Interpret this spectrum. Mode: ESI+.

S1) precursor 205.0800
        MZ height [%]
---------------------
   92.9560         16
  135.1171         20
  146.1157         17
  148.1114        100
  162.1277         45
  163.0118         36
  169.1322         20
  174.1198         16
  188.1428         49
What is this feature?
Formula: undetermined. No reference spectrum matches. Retention 75.2 min.

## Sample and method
Species: Homo sapiens
Acquired on: LTQ Orbitrap Velos
Treatment: icMERS-CoV infection
Method: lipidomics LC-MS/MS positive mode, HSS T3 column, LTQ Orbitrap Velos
Time: 24 h
Material: primary human airway epithelial cells
Study: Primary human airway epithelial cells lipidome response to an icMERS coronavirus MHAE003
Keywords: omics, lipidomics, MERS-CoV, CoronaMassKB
